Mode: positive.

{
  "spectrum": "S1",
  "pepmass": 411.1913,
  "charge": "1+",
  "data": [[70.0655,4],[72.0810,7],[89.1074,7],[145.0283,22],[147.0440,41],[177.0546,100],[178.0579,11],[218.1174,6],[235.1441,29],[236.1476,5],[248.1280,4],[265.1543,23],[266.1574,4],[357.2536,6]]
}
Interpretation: [M+H]+ of C23H26N2O5, probably COc1cc(C=CC(=O)NCCCCNC(=O)C=Cc2ccc(O)cc2)ccc1O. (p = 0.71). Observed at 183 s.
Fragment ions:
72.0810 C4H10N+
89.1074 C4H13N2+
145.0283 C9H5O2+
147.0440 C9H7O2+ coumaroyl acylium
177.0546 C10H9O3+ feruloyl acylium
218.1174 C13H16NO2+
235.1441 C13H19N2O2+
265.1543 C14H21N2O3+
Possible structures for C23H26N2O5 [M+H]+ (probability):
COc1cc(C=CC(=O)NCCCCNC(=O)C=Cc2ccc(O)cc2)ccc1O: 71%
Coumaroyl feruloylputrescine, COc1cc(C=CC(=O)N(CCCCN)C(=O)C=Cc2ccc(O)cc2)ccc1O: 4%
not listed: 25%

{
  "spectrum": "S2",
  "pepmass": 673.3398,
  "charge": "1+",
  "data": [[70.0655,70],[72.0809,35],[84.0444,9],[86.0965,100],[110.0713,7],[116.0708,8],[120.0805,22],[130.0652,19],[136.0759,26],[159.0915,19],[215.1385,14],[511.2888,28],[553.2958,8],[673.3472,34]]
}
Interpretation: Best ion formula, uncertain: C32H50N4NaO10+. This scan alone may not settle the call. (p = 0.67). Observed at 173 s.
Fragment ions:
70.0655 C4H8N+
72.0809 C4H10N+
84.0444 C4H6NO+
86.0965 C5H12N+
110.0713 C5H8N3+
116.0708 C5H10NO2+
120.0805 C8H10N+
130.0652 C9H8N+
136.0759 C8H10NO+
159.0915 C10H11N2+
215.1385 C10H19N2O3+
511.2888 C26H40N4NaO5+
553.2958 C27H46NaO10+
673.3472 C32H50N4NaO10+ (precursor)

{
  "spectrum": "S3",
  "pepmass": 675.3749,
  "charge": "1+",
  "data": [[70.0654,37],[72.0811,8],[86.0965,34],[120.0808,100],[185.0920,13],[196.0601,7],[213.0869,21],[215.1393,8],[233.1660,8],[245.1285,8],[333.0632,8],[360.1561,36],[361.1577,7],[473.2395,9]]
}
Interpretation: C33H51N6O9+; most likely C33H50N6O9 as [M+H]+. No structure assigned. This scan alone may not settle the call. (p = 0.83). Observed at 183 s.
Fragment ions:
70.0654 C4H8N+
72.0811 C4H10N+
86.0965 C5H12N+
120.0808 C8H10N+
185.0920 C8H13N2O3+
196.0601 C9H10NO4+
213.0869 C9H13N2O4+
215.1393 C10H19N2O3+
233.1660 C14H21N2O+
245.1285 C14H17N2O2+
360.1561 C18H22N3O5+
473.2395 C24H33N4O6+

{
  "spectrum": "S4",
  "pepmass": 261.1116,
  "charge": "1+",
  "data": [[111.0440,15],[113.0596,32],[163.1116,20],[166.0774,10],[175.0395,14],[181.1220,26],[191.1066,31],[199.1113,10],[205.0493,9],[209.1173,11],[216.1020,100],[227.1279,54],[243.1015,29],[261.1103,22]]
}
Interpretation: C15H17O4+; most likely C15H16O4 as [M+H]+. No structure assigned. Observed at 178 s.

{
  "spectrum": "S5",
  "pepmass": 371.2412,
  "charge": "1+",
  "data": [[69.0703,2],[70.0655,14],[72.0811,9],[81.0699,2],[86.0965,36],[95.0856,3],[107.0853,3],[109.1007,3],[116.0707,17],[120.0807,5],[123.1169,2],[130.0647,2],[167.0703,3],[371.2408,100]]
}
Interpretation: Low-mass fragments fit 130.0647 C9H8N+, 123.1169 C9H15+, 120.0807 C8H10N+, 116.0707 C5H10NO2+, 109.1007 C8H13+, 107.0853 C8H11+, 95.0856 C7H11+, 86.0965 C5H12N+, 81.0699 C6H9+, 72.0811 C4H10N+, 70.0655 C4H8N+, 69.0703 C5H9+. Observed at 176 s.

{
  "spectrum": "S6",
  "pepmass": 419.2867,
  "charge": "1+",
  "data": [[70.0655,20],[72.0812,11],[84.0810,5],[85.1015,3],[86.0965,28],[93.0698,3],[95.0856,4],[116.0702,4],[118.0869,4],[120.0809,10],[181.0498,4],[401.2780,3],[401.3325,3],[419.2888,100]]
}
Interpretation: Best ion formula, uncertain: C22H40N2NaO4+. Another ion of the same compound would help confirm this. (p = 0.74). Observed at 181 s.
Fragment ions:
70.0655 C4H8N+
72.0812 C4H10N+
84.0810 C5H10N+
85.1015 C6H13+
86.0965 C5H12N+
93.0698 C7H9+
95.0856 C7H11+
116.0702 C5H10NO2+
118.0869 C5H12NO2+
120.0809 C8H10N+
181.0498 C9H9O4+
401.2780 C22H38N2NaO3+ (H2O lost)
419.2888 C22H40N2NaO4+ (precursor)

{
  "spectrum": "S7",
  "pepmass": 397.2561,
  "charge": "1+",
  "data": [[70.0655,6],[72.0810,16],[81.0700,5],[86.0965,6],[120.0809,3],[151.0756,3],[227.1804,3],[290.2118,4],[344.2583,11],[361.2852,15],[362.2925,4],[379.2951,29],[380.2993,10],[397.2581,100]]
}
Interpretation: Low-mass fragments fit 120.0809 C8H10N+, 86.0965 C5H12N+, 81.0700 C6H9+, 72.0810 C4H10N+, 70.0655 C4H8N+. Observed at 178 s.

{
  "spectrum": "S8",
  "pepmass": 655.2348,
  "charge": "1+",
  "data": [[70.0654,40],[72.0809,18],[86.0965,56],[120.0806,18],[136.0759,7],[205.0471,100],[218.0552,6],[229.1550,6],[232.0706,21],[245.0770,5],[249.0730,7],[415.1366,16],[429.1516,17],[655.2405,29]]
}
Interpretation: Best ion formula, uncertain: C33H36N4NaO9+. Another ion of the same compound would help confirm this. (p = 0.65). Observed at 183 s.
Fragment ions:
70.0654 C4H8N+
72.0809 C4H10N+
86.0965 C5H12N+
120.0806 C8H10N+
136.0759 C8H10NO+
205.0471 C9H10NaO4+
218.0552 C10H8N3O3+
655.2405 C33H36N4NaO9+ (precursor)

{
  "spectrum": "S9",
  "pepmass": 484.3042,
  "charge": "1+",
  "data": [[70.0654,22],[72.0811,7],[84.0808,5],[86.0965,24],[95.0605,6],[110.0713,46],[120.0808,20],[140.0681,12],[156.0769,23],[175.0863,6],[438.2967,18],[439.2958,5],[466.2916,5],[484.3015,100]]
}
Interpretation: Best ion formula, uncertain: C24H42N3O7+. This scan alone may not settle the call. (p = 0.65). Observed at 174 s.
Fragment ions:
70.0654 C4H8N+
72.0811 C4H10N+
84.0808 C5H10N+
86.0965 C5H12N+
95.0605 C5H7N2+
110.0713 C5H8N3+
120.0808 C8H10N+
156.0769 C6H10N3O2+
175.0863 C10H11N2O+
438.2967 C23H40N3O5+ (CH2O2 lost)
466.2916 C24H40N3O6+ (H2O lost)
484.3015 C24H42N3O7+ (precursor)

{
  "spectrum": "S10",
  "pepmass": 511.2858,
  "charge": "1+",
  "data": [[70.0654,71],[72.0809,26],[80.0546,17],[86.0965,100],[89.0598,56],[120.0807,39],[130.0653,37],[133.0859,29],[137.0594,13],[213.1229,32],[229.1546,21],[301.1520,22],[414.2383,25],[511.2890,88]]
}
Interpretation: C26H40N4NaO5+; most likely C26H40N4O5 as [M+Na]+. No structure assigned. (p = 0.88). Observed at 179 s.
Fragment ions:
70.0654 C4H8N+
72.0809 C4H10N+
86.0965 C5H12N+
120.0807 C8H10N+
130.0653 C9H8N+
137.0594 C8H9O2+
213.1229 C10H17N2O3+
229.1546 C11H21N2O3+
511.2890 C26H40N4NaO5+ (precursor)

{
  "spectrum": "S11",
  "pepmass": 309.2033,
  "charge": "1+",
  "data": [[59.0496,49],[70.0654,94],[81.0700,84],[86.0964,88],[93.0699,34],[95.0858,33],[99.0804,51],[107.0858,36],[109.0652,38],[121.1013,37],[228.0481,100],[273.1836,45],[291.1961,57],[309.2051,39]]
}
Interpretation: Losses from the precursor: 2 H2O to 273.1836. Low-mass fragments fit 109.0652 C7H9O+, 107.0858 C8H11+, 95.0858 C7H11+, 93.0699 C7H9+, 86.0964 C5H12N+, 81.0700 C6H9+, 70.0654 C4H8N+, 59.0496 C3H7O+. Observed at 179 s.

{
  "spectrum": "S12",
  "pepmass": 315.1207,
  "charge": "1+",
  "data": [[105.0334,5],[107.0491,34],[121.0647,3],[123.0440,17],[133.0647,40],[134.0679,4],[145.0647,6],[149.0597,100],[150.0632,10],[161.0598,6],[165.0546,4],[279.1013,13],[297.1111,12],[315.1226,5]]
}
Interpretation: C18H19O5+; most likely C18H18O5 as [M+H]+. No structure assigned. (p = 0.99). Observed at 181 s.
Fragment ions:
105.0334 C7H5O+
107.0491 C7H7O+
123.0440 C7H7O2+
133.0647 C9H9O+
145.0647 C10H9O+
149.0597 C9H9O2+
161.0598 C10H9O2+
165.0546 C9H9O3+
279.1013 C18H15O3+ (2 H2O lost)
297.1111 C18H17O4+ (H2O lost)
315.1226 C18H19O5+ (precursor)
Possible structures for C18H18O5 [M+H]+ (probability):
4-Hydroxyenterolactone, O=C1OCC(Cc2cccc(O)c2)C1Cc1ccc(O)c(O)c1: 23%
4'-Hydroxyenterolactone, O=C1OCC(Cc2ccc(O)c(O)c2)C1Cc1cccc(O)c1: 20%
5-Hydroxyenterolactone, O=C1OCC(Cc2cccc(O)c2)C1Cc1cc(O)cc(O)c1: 6%
2'-Hydroxyenterolactone, O=C1OCC(Cc2cccc(O)c2O)C1Cc1cccc(O)c1: 5%
not listed: 46%

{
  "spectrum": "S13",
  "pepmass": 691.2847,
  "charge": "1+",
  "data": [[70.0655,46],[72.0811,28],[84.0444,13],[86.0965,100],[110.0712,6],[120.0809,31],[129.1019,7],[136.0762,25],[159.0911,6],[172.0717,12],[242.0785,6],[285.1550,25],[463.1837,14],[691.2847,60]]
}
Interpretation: Best ion formula, uncertain: C35H44N2NaO11+. Another ion of the same compound would help confirm this. (p = 0.73). Observed at 178 s.
Fragment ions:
70.0655 C4H8N+
72.0811 C4H10N+
84.0444 C4H6NO+
86.0965 C5H12N+
120.0809 C8H10N+
129.1019 C6H13N2O+
136.0762 C8H10NO+
159.0911 C10H11N2+
242.0785 C12H13NNaO3+
285.1550 C11H25O8+
691.2847 C35H44N2NaO11+ (precursor)

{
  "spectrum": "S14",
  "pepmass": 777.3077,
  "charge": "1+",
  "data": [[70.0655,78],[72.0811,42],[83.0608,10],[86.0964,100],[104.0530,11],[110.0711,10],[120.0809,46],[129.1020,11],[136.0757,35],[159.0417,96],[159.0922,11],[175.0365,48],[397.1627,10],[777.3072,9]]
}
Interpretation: Low-mass fragments fit 120.0809 C8H10N+, 110.0711 C5H8N3+, 86.0964 C5H12N+, 83.0608 C4H7N2+, 72.0811 C4H10N+, 70.0655 C4H8N+. Observed at 181 s.

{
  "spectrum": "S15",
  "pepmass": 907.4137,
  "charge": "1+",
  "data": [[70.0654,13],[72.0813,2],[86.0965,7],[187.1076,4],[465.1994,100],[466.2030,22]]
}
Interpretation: Best ion formula, uncertain: C48H60N4NaO12+. Another ion of the same compound would help confirm this. (p = 0.70). Observed at 183 s.
Fragment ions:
70.0654 C4H8N+
86.0965 C5H12N+

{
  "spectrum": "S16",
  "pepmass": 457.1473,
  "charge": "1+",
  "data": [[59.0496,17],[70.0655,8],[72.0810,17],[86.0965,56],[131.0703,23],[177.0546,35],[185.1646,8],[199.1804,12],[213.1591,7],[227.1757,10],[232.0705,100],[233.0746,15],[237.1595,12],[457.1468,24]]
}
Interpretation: Low-mass fragments fit 86.0965 C5H12N+, 72.0810 C4H10N+, 70.0655 C4H8N+, 59.0496 C3H7O+. Observed at 179 s.

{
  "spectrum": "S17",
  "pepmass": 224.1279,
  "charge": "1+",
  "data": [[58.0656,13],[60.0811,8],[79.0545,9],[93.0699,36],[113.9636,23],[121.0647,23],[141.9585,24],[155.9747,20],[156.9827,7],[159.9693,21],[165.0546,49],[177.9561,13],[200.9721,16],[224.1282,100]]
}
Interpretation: Best ion formula, uncertain: C12H18NO3+. (p = 0.85). Observed at 181 s.
Fragment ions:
58.0656 C3H8N+
60.0811 C3H10N+
79.0545 C6H7+
93.0699 C7H9+
121.0647 C8H9O+
165.0546 C9H9O3+ (C3H9N lost)
224.1282 C12H18NO3+ (precursor)

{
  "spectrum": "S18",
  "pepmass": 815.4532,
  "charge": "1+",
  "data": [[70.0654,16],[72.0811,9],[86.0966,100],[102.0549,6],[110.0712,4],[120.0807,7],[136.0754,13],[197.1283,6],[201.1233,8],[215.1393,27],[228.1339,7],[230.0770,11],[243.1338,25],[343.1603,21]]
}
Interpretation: Low-mass fragments fit 120.0807 C8H10N+, 102.0549 C4H8NO2+, 86.0966 C5H12N+, 72.0811 C4H10N+, 70.0654 C4H8N+. Observed at 180 s.

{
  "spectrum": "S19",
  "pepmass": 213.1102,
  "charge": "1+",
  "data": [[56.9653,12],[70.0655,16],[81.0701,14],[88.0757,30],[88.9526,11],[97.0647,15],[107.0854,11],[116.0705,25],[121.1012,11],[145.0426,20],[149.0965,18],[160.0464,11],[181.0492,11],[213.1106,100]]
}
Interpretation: Low-mass fragments fit 121.1012 C9H13+, 107.0854 C8H11+, 88.0757 C4H10NO+, 70.0655 C4H8N+. Observed at 173 s.

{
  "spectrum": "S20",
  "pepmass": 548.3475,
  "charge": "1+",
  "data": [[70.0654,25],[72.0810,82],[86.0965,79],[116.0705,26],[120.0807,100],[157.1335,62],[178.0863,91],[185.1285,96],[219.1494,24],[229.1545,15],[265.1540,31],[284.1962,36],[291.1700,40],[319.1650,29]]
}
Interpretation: Low-mass fragments fit 120.0807 C8H10N+, 116.0705 C5H10NO2+, 86.0965 C5H12N+, 72.0810 C4H10N+, 70.0654 C4H8N+. Ranked ion formulas (unconfirmed): C33H46N3O4+ 0.13. Observed at 180 s.

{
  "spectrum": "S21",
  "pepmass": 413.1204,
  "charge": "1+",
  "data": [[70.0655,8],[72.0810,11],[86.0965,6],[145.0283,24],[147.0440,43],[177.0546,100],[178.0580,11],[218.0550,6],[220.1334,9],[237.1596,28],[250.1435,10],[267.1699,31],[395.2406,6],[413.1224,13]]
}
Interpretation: C20H22NaO8+; most likely C20H22O8 as [M+Na]+. No structure assigned. (p = 0.79). Observed at 177 s.
Fragment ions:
145.0283 C9H5O2+
147.0440 C9H7O2+
177.0546 C10H9O3+
413.1224 C20H22NaO8+ (precursor)

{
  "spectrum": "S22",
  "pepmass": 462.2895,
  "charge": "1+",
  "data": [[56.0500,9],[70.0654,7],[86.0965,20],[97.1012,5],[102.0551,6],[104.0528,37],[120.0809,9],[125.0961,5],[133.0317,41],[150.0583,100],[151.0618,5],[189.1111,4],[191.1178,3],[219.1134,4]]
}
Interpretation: Best ion formula, uncertain: C23H44NO6S+. (p = 0.72). Observed at 177 s.
Fragment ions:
56.0500 C3H6N+
70.0654 C4H8N+
86.0965 C5H12N+
97.1012 C7H13+
102.0551 C4H8NO2+
104.0528 C4H10NS+
120.0809 C8H10N+
125.0961 C8H13O+
133.0317 C5H9O2S+
150.0583 C5H12NO2S+

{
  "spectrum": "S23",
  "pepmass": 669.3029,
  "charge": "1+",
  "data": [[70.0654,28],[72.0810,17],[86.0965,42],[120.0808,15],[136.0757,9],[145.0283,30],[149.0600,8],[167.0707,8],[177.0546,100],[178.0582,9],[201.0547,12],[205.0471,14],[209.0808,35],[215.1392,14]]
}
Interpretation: Best ion formula, uncertain: C35H45N2O11+. This scan alone may not settle the call. (p = 0.68). Observed at 180 s.
Fragment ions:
70.0654 C4H8N+
72.0810 C4H10N+
86.0965 C5H12N+
120.0808 C8H10N+
136.0757 C8H10NO+
145.0283 C9H5O2+
149.0600 C9H9O2+
167.0707 C9H11O3+
177.0546 C10H9O3+
201.0547 C12H9O3+
209.0808 C11H13O4+
215.1392 C10H19N2O3+

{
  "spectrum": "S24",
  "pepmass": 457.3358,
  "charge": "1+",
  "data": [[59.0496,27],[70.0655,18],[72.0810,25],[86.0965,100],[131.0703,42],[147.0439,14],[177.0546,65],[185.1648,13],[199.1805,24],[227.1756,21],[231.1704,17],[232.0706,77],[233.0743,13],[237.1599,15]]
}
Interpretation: Best ion formula, uncertain: C23H45N4O5+. This scan alone may not settle the call. (p = 0.61). Observed at 177 s.
Fragment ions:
59.0496 C3H7O+
70.0655 C4H8N+
72.0810 C4H10N+
86.0965 C5H12N+
131.0703 C6H11O3+
147.0439 C9H7O2+
177.0546 C10H9O3+
185.1648 C10H21N2O+
199.1805 C11H23N2O+
227.1756 C12H23N2O2+
231.1704 C11H23N2O3+
237.1599 C13H21N2O2+

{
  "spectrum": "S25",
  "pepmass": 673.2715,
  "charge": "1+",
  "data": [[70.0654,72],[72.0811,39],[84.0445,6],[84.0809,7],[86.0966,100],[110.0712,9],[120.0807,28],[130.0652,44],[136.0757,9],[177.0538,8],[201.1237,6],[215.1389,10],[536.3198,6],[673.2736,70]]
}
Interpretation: Low-mass fragments fit 130.0652 C9H8N+, 120.0807 C8H10N+, 86.0966 C5H12N+, 84.0809 C5H10N+, 84.0445 C4H6NO+, 72.0811 C4H10N+, 70.0654 C4H8N+. Observed at 182 s.

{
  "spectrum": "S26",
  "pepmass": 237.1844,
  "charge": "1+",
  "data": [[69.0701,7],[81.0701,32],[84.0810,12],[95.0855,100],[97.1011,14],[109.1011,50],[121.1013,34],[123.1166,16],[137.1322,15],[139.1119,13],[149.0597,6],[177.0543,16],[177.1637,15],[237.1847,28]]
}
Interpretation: Losses from the precursor: C2H4O2 to 177.1637. Low-mass fragments fit 139.1119 C9H15O+, 137.1322 C10H17+, 123.1166 C9H15+, 121.1013 C9H13+, 109.1011 C8H13+, 97.1011 C7H13+, 95.0855 C7H11+, 81.0701 C6H9+, 69.0701 C5H9+. Observed at 176 s.

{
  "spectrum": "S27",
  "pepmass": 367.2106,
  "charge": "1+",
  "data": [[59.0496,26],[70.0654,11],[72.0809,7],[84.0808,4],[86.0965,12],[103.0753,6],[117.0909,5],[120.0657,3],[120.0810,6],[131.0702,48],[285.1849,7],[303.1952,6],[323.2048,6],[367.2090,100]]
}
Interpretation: Losses from the precursor: CH2O2 + H2O to 303.1952. Low-mass fragments fit 120.0810 C8H10N+, 120.0657 C4H10NO3+, 86.0965 C5H12N+, 84.0808 C5H10N+, 72.0809 C4H10N+, 70.0654 C4H8N+, 59.0496 C3H7O+. Observed at 176 s.

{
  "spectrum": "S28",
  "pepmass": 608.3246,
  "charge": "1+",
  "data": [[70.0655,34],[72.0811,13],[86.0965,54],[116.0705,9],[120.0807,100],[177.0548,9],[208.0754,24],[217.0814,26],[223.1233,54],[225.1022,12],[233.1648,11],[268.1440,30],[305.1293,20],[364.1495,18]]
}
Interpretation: Low-mass fragments fit 120.0807 C8H10N+, 116.0705 C5H10NO2+, 86.0965 C5H12N+, 72.0811 C4H10N+, 70.0655 C4H8N+. Observed at 178 s.

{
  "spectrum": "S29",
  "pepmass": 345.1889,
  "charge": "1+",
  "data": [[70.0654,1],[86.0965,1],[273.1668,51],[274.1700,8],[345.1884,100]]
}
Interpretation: C15H30NaO7+; most likely C15H30O7 as [M+Na]+. No structure assigned. (p = 0.90). Observed at 176 s.
Fragment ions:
273.1668 C12H26NaO5+ (C3H4O2 lost)
345.1884 C15H30NaO7+ (precursor)
Possible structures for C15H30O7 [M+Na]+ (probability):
CCCCOCCOCCOCCOCCOCCC(=O)O: 48%
CC(O)COC(C)COC(C)COC(C)COCCC(=O)O: 8%
not listed: 44%

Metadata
Organism or sample type: Mus musculus
Acquired on: Q Exactive
Strain: C57BL/6N
Method: C18 UHPLC, Q Exactive, positive mode
Material: feces
Data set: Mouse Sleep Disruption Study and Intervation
Keywords: Sleep Disruption
Accession: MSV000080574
